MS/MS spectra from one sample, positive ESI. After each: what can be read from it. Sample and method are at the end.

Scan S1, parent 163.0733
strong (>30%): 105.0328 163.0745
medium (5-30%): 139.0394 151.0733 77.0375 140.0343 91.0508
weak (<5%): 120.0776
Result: No formula scored well. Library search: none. Elutes at 0.5 min.

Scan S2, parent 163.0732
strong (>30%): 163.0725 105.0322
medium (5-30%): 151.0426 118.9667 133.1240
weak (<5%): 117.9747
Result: The ion is C8H12NaO2+. This scan alone may not settle the call. Elutes at 0.6 min.

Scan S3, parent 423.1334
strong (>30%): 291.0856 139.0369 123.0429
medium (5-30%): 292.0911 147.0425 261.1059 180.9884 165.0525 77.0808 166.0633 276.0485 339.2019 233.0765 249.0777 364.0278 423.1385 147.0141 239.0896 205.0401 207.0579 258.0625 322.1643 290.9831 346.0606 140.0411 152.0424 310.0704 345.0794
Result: Ranked ion formulas (unconfirmed): C18H23N4O6S+, score 0.15. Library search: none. Elutes at 0.8 min.

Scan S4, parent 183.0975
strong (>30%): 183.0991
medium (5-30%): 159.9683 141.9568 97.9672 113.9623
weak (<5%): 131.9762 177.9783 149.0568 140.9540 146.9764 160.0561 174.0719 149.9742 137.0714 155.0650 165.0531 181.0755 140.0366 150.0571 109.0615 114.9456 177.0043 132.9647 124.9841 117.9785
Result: Reads as inorganic or metal-containing ion. Confidence 0.80. Elutes at 0.8 min.

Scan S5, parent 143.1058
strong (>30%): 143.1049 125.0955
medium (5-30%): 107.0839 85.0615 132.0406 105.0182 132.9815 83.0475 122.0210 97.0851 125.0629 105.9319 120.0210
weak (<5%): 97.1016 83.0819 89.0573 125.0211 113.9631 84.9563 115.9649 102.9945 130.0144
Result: Neutral losses: H2O to 125.0955, 2 H2O to 107.0839. Low-mass fragments fit 97.1016 C7H13+. No formula scored well. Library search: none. Elutes at 0.8 min.

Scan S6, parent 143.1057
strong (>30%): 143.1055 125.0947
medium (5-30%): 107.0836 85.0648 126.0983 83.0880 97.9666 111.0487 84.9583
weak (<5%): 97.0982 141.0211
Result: Ion formula probably C8H15O2+. This scan alone may not settle the call. Elutes at 0.9 min.

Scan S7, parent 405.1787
strong (>30%): 245.0696 [C16H9N2O+] 263.0798 [C16H11N2O2+] 217.0762 [C15H9N2+] 199.0629 [C12H9NO2+•]
medium (5-30%): 359.1803 227.0607 360.1718 277.1018 [C22H13+] 405.1748 183.0984 233.0809 [C13H13O4+] 263.1094 181.0518 264.0840 149.0383 359.1057 123.0121 164.0923 [C6H14NO4+] 247.0551 143.1077 371.1354 249.2411 341.1043 177.0450 273.0374 234.0778 146.0206 107.0843
Result: Ion formula probably C24H25N2O4+. This scan alone may not settle the call. Confidence 0.66. Elutes at 0.9 min.

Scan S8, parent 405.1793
strong (>30%): 245.0710 [C16H9N2O+] 263.0789 217.0730 [C12H11NO3+•] 199.0618 [C12H9NO2+•]
medium (5-30%): 359.1719 403.1238 349.0963 181.0510 [C12H7NO+•] 218.0824 180.0881 357.1533 405.1786 [C24H25N2O4+ (precursor)] 163.0739 150.0286 167.0695 [C9H11O3+] 249.0646 [C15H9N2O2+] 149.0594 [C9H9O2+] 235.0821 264.0785 235.0625 360.1721 105.0450 [C6H5N2+] 125.0920 159.0187 203.0757 359.1241 183.0934 247.0660
Result: Ion formula probably C24H25N2O4+. This scan alone may not settle the call. Confidence 0.79. Elutes at 0.9 min.

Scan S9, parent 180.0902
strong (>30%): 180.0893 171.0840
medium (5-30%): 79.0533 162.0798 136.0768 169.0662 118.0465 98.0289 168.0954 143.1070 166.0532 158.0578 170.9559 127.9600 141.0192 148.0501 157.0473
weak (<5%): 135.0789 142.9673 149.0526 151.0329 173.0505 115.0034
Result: Neutral losses: H2O to 162.0798. No formula scored well. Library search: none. Elutes at 1.0 min.

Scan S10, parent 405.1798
strong (>30%): 245.0703 [C16H9N2O+] 263.0797 [C16H11N2O2+] 199.0630 [C12H9NO2+•] 359.1743 [C23H23N2O2+ (loss of CH2O2)]
medium (5-30%): 217.0759 [C15H9N2+] 235.0809 181.0530 [C12H7NO+•] 227.0652 360.1772 264.0837 246.0786 223.1395 403.1700 405.1826 [C24H25N2O4+ (precursor)] 299.1064 [C21H15O2+] 167.0680 359.1270 [C23H19O4+ (loss of CH6N2)] 271.0231 271.1067 [C15H15N2O3+] 313.1196 [C17H17N2O4+ (loss of C7H8)] 183.0651 [C9H11O4+] 233.0766 138.0288 149.0579
weak (<5%): 208.8410 343.0976 200.0676 213.0654 [C12H9N2O2+]
Result: Ion formula probably C24H25N2O4+. This scan alone may not settle the call. Confidence 0.80. Elutes at 1.0 min.

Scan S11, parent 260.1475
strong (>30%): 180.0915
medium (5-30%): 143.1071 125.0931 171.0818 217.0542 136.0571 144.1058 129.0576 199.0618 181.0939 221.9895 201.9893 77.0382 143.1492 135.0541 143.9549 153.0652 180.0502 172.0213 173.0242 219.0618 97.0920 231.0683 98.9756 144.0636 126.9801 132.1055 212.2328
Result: Low-mass fragments fit 77.0382 C6H5+. No formula scored well. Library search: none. Elutes at 1.0 min.

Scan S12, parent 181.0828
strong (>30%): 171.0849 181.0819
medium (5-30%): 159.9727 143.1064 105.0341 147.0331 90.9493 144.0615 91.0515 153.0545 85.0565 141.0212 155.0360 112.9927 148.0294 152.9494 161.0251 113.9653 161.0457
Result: Ion formula probably C8H14NaO3+. This ion alone may not settle the call. Some main peaks are unassigned, so the spectrum may be mixed. Elutes at 1.0 min.

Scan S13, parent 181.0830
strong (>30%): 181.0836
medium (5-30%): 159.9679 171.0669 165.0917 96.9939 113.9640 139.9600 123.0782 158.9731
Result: Reads as inorganic or metal-containing ion. This scan alone may not settle the call. Confidence 0.70. Elutes at 1.1 min.

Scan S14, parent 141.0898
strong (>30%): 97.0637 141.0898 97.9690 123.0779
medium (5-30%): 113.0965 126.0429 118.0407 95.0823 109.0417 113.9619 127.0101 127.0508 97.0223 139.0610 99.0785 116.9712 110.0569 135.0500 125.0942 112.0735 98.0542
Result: Neutral losses: H2O to 123.0779. Low-mass fragments fit 113.0965 C7H13O+. No formula scored well. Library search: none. Elutes at 1.2 min.

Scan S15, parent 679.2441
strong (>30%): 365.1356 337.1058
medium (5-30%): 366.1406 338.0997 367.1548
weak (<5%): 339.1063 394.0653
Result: C35H35N8O5S+; most likely C35H34N8O5S as [M+H]+. No structure assigned. This scan alone may not settle the call. Confidence 0.70. Elutes at 1.3 min.
Structure candidates for C35H34N8O5S [M+H]+, most likely first: [C-]#[N+]C(=Cc1cc2c(s1)-c1ccc(N(C)CCOC(=O)NCc3ccc(COc4nc(N)nc5nc[nH]c45)cc3)cc1C2(C)C)C(=O)OC 20%; COC(=O)C(C#N)=Cc1cc2c(s1)-c1ccc(N(C)CCOC(=O)NCc3ccc(COc4nc(N)nc5nc[nH]c45)cc3)cc1C2(C)C 9%; something else 71%

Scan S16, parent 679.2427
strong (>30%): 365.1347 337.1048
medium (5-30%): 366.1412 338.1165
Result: C35H35N8O5S+; most likely C35H34N8O5S as [M+H]+. No structure assigned. This scan alone may not settle the call. Confidence 0.74. Elutes at 1.3 min.
Structure candidates for C35H34N8O5S [M+H]+, most likely first: [C-]#[N+]C(=Cc1cc2c(s1)-c1ccc(N(C)CCOC(=O)NCc3ccc(COc4nc(N)nc5nc[nH]c45)cc3)cc1C2(C)C)C(=O)OC 22%; COC(=O)C(C#N)=Cc1cc2c(s1)-c1ccc(N(C)CCOC(=O)NCc3ccc(COc4nc(N)nc5nc[nH]c45)cc3)cc1C2(C)C 8%; something else 70%

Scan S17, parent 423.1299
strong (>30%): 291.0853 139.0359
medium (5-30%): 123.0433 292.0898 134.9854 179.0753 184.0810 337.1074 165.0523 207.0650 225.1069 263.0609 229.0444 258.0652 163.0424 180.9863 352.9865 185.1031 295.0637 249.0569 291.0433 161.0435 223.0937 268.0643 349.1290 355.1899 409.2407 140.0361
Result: Tentatively Oc1ccc(C2Oc3cc(OC4OCC(O)C(O)C4O)cc(O)c3CC2O)cc1O or a related isomer (C20H22O10, [M+H]+). Elutes at 1.4 min.

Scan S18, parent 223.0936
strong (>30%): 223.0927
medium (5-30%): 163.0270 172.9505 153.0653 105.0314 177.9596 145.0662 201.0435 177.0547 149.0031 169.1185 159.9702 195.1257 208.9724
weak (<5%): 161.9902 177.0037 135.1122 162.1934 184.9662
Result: Ion formula probably C10H16NaO4+. This scan alone may not settle the call. Elutes at 1.4 min.

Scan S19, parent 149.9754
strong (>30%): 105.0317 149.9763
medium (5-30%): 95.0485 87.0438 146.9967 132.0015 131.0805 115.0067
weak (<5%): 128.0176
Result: No formula scored well. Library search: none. Elutes at 1.4 min.

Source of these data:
Organism or sample type: Homo sapiens
MS platform: maXis
Sample: material: feces
Data set: Danone fermentation study
Accession: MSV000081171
